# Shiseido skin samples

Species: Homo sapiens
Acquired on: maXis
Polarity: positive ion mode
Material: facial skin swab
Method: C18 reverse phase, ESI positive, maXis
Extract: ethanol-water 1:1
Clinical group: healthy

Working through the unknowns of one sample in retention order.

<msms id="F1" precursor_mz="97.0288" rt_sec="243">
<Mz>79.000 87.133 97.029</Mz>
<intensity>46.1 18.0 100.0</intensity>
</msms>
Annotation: Ion formula probably C5H5O2+. A better scan would help confirm this.

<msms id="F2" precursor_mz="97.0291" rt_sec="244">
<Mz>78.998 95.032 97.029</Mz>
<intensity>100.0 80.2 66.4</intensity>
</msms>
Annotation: Ion formula probably C5H5O2+. A better scan would help confirm this.

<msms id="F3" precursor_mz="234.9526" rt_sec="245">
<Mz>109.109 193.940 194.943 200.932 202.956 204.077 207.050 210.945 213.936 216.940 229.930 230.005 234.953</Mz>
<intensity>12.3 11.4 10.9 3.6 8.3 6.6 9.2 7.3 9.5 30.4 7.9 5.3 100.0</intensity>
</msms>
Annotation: Likely inorganic or metal-containing ion. A better scan would help confirm this. Estimated probability 0.75.

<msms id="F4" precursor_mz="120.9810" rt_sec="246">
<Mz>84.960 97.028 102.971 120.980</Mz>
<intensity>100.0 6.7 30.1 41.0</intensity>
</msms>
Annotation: Likely inorganic or metal-containing ion. A better scan would help confirm this. Estimated probability 0.61.

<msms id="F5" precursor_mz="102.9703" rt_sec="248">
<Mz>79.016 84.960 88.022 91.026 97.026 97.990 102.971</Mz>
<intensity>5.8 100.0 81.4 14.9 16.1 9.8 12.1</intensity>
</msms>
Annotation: Likely inorganic or metal-containing ion. A better scan would help confirm this. Estimated probability 0.77.

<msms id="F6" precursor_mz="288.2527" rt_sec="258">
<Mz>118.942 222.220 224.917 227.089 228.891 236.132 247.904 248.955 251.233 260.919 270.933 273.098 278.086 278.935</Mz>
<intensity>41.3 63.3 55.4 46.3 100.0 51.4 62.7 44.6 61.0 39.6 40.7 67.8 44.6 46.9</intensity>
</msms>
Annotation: Ion formula probably C16H34NO3+. A better scan would help confirm this. Much of the strong signal is not assigned to this ion.

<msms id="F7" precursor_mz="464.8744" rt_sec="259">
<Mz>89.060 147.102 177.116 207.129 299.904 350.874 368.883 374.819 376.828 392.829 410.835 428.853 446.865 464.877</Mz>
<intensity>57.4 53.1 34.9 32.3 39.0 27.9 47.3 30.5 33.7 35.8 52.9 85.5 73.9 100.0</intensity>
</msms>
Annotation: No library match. Formula: undetermined. Losses from the precursor: H2O to 446.865, 2 H2O to 428.853. Low-mass fragments fit 89.060 C4H9O2+.

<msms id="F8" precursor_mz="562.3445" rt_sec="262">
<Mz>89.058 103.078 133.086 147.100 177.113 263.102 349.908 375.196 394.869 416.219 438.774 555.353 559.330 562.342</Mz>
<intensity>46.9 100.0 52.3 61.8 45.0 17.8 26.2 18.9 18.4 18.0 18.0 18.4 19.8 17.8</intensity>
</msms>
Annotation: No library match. Formula: undetermined. Low-mass fragments fit 89.058 C4H9O2+.

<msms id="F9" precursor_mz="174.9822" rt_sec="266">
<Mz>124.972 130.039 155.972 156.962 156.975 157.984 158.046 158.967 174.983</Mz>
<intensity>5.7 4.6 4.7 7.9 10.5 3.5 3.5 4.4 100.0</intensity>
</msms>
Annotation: Likely inorganic or metal-containing ion. A better scan would help confirm this. Estimated probability 0.72.

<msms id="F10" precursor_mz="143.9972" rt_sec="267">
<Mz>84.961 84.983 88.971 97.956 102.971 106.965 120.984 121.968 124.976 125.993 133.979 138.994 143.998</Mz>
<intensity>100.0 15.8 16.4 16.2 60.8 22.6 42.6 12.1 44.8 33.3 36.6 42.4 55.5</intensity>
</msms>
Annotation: Likely inorganic or metal-containing ion. A better scan would help confirm this. Estimated probability 0.78.

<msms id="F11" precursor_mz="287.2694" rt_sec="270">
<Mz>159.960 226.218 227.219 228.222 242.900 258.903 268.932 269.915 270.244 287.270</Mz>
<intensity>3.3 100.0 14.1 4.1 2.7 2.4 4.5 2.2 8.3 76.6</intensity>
<label>"" "C14H28NO+ (loss of C2H7NO)" "" "" "" "" "" "" "C16H32NO2+ (loss of NH3)" "precursor"</label>
</msms>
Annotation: Ion C16H35N2O2+, likely [M+H]+ of C16H34N2O2; structure open. A better scan would help confirm this. Estimated probability 0.92.
Structure candidates for C16H34N2O2 [M+H]+, most likely first: N-[2-(2-hydroxyethylamino)ethyl]dodecanamide, CCCCCCCCCCCC(=O)NCCNCCO: 0.35 | other: 0.65

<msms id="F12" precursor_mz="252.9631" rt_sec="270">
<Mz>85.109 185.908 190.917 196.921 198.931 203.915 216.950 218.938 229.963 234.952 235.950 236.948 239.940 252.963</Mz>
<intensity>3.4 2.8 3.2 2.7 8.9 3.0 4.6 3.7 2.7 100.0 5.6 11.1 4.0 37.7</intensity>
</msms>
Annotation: Likely inorganic or metal-containing ion. Estimated probability 0.80.

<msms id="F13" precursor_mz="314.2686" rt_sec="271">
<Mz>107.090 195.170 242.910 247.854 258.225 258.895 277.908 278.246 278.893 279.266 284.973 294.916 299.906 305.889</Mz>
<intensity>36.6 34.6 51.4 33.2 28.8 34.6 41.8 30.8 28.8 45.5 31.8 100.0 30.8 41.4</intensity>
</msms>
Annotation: Ion formula probably C18H36NO3+. Much of the strong signal is not assigned to this ion.

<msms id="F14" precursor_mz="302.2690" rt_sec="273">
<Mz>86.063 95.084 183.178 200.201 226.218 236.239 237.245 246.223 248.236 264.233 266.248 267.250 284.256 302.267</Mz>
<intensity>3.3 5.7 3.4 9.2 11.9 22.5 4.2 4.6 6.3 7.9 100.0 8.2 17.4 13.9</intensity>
<label>"" "C7H11+" "" "C12H26NO+" "C14H28NO+ (loss of C3H8O2)" "C16H30N+ (loss of CH6O3)" "" "" "C17H30N+ (loss of 3 H2O)" "" "C17H32NO+ (loss of 2 H2O)" "" "C17H34NO2+ (loss of H2O)" "precursor"</label>
</msms>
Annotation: Tentatively the lipid SPB 17:1;O3 (C17H35NO3, [M+H]+). Estimated probability 0.64.

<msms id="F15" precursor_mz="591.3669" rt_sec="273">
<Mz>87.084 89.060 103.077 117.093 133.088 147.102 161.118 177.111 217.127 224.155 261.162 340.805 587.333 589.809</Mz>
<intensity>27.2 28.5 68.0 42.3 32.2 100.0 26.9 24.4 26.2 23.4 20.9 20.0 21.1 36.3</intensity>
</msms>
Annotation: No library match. Formula: undetermined. Low-mass fragments fit 103.077 C5H11O2+, 89.060 C4H9O2+.

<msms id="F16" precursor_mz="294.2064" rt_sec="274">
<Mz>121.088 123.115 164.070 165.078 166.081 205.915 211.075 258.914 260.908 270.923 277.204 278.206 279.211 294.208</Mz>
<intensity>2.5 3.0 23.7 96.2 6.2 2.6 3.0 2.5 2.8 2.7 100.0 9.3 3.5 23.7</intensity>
<label>"" "" "C9H10NO2+" "" "" "" "" "" "" "" "" "" "" "precursor"</label>
</msms>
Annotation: Ion C17H28NO3+, likely [M+H]+ of C17H27NO3; structure open. Estimated probability 0.87.

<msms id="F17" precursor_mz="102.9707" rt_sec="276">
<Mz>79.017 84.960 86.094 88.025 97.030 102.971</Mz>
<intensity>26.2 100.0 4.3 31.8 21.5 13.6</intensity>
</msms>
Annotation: Likely inorganic or metal-containing ion. A better scan would help confirm this. Estimated probability 0.71.

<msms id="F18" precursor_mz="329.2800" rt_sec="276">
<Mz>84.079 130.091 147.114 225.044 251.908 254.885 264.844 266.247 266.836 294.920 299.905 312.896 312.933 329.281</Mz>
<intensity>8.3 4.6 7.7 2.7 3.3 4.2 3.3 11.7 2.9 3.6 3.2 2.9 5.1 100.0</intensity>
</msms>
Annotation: [M+H]+ of C18H36N2O3; a weak lead is Lys-C12:0, CCCCCCCCCCCC(=O)NC(CCCCN)C(=O)O or something close to it.

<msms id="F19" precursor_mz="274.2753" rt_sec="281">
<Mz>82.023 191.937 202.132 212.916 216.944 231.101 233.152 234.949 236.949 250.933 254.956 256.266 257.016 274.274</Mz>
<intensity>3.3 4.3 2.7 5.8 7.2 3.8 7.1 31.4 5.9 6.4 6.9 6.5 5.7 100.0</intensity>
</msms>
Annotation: Ion formula probably C16H36NO2+. A better scan would help confirm this.

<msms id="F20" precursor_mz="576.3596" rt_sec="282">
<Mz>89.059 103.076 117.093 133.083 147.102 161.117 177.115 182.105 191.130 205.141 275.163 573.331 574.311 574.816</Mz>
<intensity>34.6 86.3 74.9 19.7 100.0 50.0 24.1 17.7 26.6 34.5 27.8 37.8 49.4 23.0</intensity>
<label>"C4H9O2+" "C5H11O2+" "C6H13O2+" "" "C7H15O3+" "C8H17O3+" "" "" "C9H19O4+" "" "C17H23O3+" "" "" ""</label>
</msms>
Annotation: The ion is C25H54NO13+. A better scan would help confirm this. Estimated probability 0.92.

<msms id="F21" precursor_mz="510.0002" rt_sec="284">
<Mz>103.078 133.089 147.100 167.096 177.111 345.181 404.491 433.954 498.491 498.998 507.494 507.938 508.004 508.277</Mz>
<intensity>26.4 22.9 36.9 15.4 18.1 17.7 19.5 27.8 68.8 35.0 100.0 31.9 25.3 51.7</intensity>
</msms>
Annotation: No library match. Formula: undetermined.

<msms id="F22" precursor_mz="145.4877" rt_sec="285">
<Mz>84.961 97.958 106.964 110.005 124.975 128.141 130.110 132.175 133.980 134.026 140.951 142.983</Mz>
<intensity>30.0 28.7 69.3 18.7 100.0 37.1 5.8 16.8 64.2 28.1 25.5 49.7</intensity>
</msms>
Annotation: Likely inorganic or metal-containing ion. Estimated probability 0.80.

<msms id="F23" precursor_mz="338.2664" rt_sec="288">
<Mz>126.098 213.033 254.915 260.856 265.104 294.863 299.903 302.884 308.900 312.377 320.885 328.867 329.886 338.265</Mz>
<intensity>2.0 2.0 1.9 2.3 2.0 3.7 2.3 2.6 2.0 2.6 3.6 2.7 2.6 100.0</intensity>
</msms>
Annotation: Ion formula probably C18H37NNaO3+. Another ion of the same compound would help confirm this.

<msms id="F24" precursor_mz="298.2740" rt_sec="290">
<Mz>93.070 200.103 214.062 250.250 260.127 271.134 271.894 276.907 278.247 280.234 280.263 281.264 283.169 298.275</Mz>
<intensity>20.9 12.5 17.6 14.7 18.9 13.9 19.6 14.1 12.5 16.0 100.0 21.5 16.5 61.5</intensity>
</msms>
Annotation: The ion is C18H36NO2+.

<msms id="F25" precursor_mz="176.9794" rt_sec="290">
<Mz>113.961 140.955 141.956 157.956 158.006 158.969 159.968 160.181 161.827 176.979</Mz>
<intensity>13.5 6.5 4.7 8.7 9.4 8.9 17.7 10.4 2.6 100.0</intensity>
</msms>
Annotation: Likely inorganic or metal-containing ion. A better scan would help confirm this. Estimated probability 0.64.

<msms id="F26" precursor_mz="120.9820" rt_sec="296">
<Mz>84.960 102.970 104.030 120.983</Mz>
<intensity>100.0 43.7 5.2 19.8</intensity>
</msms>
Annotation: Likely inorganic or metal-containing ion. A better scan would help confirm this. Estimated probability 0.70.

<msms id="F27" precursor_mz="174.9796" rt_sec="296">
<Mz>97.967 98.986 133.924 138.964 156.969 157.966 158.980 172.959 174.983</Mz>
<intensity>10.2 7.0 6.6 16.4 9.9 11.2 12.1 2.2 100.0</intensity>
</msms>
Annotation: Likely inorganic or metal-containing ion. A better scan would help confirm this. Estimated probability 0.78.

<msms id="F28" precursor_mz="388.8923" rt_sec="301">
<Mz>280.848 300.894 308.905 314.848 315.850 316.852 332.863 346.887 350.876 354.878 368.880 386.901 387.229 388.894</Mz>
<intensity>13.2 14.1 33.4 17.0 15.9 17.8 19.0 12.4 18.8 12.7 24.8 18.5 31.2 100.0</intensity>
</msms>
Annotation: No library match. Formula: undetermined.

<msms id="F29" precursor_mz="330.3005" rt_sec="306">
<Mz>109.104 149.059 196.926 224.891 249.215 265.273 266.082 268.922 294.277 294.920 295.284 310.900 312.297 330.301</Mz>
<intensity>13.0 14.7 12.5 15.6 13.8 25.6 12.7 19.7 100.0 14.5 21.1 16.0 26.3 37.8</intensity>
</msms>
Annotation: Ion formula probably C19H40NO3+. Much of the strong signal is not assigned to this ion.
